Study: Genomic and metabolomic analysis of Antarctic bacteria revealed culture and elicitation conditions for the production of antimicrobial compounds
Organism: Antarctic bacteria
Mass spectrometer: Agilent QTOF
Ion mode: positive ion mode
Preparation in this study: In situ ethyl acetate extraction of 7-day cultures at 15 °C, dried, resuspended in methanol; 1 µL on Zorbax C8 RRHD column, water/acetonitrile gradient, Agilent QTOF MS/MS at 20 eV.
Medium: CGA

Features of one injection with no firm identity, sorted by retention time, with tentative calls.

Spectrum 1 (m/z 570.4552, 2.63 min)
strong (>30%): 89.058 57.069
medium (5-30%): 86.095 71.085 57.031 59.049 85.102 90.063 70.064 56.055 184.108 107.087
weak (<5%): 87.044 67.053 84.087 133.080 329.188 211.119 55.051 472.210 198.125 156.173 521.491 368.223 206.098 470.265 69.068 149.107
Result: Composition C29H64NO9+; not identified further. Class: Organooxygen compounds. A better scan would help confirm this.
Peak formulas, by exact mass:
- 57.069 = C4H9+
- 59.049 = C3H7O+
- 67.053 = C5H7+
- 71.085 = C5H11+
- 85.102 = C6H13+
- 87.044 = C4H7O2+
- 89.058 = C4H9O2+
- 107.087 = C8H11+
- 211.119 = C8H19O6+

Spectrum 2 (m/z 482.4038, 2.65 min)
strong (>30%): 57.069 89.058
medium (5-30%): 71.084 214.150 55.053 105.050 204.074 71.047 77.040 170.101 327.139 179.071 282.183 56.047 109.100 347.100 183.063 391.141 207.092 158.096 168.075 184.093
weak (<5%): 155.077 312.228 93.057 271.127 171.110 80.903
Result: Likely formula C25H52O7 ([M+NH4]+, ion C25H56NO7+). Class: Organooxygen compounds. A better scan would help confirm this.
Chance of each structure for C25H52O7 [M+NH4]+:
- CCCCCCCCCCCCCOCCOCCOCCOCCOCCOCCO 6%
- CC(C)CCCCCCCCCCOCCOCCOCCOCCOCCOCCO 4%
- CCCCCCCOCCOCCOCCOCCOCCOCCOCCCCCC 3%
- none of these 87%
Peak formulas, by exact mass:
- 55.053 = C4H7+
- 57.069 = C4H9+
- 109.100 = C8H13+
- 158.096 = C11H12N+

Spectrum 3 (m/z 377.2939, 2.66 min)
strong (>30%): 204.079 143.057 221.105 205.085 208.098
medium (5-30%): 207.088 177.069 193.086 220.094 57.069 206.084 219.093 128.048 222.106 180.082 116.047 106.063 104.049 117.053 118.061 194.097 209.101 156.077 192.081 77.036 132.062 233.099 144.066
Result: Small ions: 117.053 C5H9O3+, 104.049 C7H6N+, 57.069 C4H9+. No formula scored well. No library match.
